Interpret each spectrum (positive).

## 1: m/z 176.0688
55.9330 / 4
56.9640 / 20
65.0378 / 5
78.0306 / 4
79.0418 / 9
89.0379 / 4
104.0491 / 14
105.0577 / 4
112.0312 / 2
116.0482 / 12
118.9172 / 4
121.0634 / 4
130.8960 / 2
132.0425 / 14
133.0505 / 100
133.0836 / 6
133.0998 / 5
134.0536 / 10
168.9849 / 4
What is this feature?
Best ion formula, uncertain: C10H10NO2+. Estimated probability 0.55. Retention time: 384 s.
Peak formulas, by exact mass: 65.0378: C5H5+; 104.0491: C7H6N+; 116.0482: C8H6N+; 121.0634: C8H9O+; 132.0425: C8H6NO+; 133.0505: C8H7NO+•

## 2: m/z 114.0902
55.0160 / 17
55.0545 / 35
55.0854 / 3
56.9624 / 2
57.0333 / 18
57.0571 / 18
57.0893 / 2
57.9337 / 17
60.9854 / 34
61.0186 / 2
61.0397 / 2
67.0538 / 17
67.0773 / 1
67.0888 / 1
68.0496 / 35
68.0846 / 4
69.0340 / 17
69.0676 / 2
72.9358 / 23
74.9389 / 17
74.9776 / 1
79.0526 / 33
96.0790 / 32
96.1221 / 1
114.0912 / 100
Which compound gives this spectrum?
Ion C6H12NO+, likely [M+H]+ of C6H11NO; structure open. Estimated probability 0.81. Retention time: 386 s.
Candidates for C6H11NO [M+H]+, with the chance of each: Caprolactam, OC1=NCCCCC1: 0.24; other: 0.76
Peak formulas, by exact mass: 55.0545: C4H7+; 57.0333: C3H5O+; 67.0538: C5H7+; 68.0496: C4H6N+; 69.0340: C4H5O+; 79.0526: C6H7+; 96.0790: C6H10N+; 114.0912: C6H12NO+ (precursor)

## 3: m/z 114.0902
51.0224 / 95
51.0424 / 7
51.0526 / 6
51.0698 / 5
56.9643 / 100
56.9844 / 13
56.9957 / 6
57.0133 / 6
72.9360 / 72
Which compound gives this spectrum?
Best ion formula, uncertain: C6H12NO+. Some main peaks are unassigned, so the spectrum may be mixed. Retention time: 387 s.

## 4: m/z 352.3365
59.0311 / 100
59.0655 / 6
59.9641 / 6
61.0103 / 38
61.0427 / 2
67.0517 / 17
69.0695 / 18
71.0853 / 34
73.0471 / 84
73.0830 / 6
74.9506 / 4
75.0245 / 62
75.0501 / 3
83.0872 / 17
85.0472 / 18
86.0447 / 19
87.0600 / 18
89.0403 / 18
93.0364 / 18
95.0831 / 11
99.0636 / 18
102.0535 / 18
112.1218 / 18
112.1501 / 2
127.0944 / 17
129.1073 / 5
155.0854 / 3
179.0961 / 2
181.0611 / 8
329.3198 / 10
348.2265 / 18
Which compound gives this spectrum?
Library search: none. No formula scored well. Small ions: 102.0535 C4H8NO2+, 71.0853 C5H11+, 69.0695 C5H9+. Retention time: 387 s.

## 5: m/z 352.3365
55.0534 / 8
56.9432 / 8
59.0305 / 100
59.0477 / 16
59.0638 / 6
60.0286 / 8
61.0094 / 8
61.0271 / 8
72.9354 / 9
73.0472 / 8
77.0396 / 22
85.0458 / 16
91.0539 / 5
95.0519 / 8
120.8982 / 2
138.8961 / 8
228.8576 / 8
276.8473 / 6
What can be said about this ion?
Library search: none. No formula scored well. Small ions: 61.0271 C2H5O2+, 59.0477 C3H7O+, 55.0534 C4H7+. Retention time: 388 s.

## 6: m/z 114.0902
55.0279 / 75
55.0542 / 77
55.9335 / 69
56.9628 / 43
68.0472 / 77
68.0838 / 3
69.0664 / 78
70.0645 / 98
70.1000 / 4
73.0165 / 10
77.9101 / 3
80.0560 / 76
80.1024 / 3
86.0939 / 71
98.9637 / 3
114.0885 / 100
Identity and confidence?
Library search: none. No formula scored well. Small ions: 70.0645 C4H8N+, 55.0542 C4H7+, 55.0279 C2H3N2+. Often a marker: 70.0645 (proline immonium); isomers are possible. Retention time: 391 s.

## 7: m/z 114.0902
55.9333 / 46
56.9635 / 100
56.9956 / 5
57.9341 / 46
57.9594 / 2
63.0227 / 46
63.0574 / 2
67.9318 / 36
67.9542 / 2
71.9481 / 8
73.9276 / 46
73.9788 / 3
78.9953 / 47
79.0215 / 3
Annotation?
Composition C6H12NO+; not identified further. Some main peaks are unassigned, so the spectrum may be mixed. Retention time: 391 s.

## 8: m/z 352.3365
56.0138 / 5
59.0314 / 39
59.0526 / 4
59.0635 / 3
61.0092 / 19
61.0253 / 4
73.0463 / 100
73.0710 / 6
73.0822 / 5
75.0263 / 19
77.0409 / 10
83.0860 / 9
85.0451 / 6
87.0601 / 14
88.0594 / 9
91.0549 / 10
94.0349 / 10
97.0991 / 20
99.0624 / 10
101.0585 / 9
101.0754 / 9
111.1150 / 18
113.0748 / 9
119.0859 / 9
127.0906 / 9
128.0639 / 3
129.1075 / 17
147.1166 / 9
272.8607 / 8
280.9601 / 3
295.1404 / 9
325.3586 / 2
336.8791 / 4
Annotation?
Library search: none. No formula scored well. Small ions: 147.1166 C11H15+, 111.1150 C8H15+. Retention time: 392 s.

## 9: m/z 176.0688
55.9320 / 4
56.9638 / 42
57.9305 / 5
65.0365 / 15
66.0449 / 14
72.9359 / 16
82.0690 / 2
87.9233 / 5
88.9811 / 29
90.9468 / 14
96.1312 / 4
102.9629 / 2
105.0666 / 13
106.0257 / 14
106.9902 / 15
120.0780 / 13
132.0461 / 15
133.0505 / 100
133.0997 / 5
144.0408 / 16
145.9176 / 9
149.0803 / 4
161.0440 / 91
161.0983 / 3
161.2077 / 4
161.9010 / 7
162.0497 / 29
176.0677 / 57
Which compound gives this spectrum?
Ion C10H10NO2+, likely [M+H]+ of C10H9NO2; structure open. Some main peaks are unassigned, so the spectrum may be mixed. Retention time: 394 s.

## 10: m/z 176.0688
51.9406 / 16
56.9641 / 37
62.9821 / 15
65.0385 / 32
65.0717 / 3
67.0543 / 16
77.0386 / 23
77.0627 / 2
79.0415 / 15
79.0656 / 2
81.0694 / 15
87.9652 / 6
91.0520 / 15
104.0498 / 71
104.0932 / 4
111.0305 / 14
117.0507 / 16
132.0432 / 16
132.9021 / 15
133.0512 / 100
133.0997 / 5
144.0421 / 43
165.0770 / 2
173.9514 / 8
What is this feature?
Best ion formula, uncertain: C10H10NO2+. Retention time: 395 s.

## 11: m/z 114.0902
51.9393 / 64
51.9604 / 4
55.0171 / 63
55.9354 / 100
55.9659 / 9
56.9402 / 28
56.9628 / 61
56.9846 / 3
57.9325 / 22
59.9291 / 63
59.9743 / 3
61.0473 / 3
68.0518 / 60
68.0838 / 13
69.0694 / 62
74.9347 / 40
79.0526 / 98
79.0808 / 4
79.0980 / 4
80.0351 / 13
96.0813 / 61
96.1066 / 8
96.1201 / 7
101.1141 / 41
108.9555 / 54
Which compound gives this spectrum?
Composition C6H12NO+; not identified further. Some main peaks are unassigned, so the spectrum may be mixed. Retention time: 397 s.

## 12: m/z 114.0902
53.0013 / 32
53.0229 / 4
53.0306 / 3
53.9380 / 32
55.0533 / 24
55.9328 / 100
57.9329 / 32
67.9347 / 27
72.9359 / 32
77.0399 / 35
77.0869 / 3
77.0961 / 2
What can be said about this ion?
Composition C6H12NO+; not identified further. This scan alone may not settle the call. Some main peaks are unassigned, so the spectrum may be mixed. Retention time: 397 s.

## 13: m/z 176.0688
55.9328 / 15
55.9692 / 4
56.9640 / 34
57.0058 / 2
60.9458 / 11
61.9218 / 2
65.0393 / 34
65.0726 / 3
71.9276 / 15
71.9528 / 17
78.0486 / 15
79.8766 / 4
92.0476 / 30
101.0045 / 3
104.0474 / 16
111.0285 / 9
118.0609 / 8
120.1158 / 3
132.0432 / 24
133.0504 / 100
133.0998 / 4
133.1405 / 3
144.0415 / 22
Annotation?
Best ion formula, uncertain: C10H10NO2+. This scan alone may not settle the call. Some main peaks are unassigned, so the spectrum may be mixed. Retention time: 400 s.

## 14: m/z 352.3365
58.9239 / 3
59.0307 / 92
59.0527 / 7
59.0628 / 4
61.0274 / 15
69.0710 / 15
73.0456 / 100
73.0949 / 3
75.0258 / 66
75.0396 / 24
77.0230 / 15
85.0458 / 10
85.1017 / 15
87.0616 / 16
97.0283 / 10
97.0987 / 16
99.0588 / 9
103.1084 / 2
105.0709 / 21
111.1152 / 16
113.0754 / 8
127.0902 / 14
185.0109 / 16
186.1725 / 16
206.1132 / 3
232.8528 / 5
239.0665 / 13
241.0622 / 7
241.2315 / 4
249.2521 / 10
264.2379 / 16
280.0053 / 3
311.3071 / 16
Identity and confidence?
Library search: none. No formula scored well. Small ions: 111.1152 C8H15+, 97.0283 C5H5O2+, 77.0230 C2H5O3+, 61.0274 C2H5O2+. Retention time: 404 s.

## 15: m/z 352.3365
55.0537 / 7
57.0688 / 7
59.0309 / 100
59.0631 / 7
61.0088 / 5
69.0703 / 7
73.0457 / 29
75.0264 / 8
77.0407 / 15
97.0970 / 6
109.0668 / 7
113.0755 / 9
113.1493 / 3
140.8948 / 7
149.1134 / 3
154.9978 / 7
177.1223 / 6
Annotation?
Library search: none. No formula scored well. Small ions: 69.0703 C5H9+, 57.0688 C4H9+, 55.0537 C4H7+. Retention time: 404 s.

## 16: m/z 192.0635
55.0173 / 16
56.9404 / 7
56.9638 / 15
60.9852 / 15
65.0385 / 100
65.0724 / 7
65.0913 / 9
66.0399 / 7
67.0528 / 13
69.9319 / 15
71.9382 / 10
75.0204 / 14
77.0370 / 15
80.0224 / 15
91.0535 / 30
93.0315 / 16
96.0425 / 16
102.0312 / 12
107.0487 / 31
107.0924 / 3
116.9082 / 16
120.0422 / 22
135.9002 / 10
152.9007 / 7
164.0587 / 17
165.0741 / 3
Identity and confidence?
Best ion formula, uncertain: C10H10NO3+. Estimated probability 0.78. Retention time: 407 s.
Peak formulas, by exact mass: 55.0173: C3H3O+; 65.0385: C5H5+; 67.0528: C5H7+; 77.0370: C6H5+; 91.0535: C7H7+; 107.0487: C7H7O+

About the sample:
Species: Brachypodium distachyon and Pseudomonas fluorescens
Acquired on: 6520 Quadrupole Time-of-Flight LC/MS
Strain: Bd21 and SBW25
Material: plant growth solution
Data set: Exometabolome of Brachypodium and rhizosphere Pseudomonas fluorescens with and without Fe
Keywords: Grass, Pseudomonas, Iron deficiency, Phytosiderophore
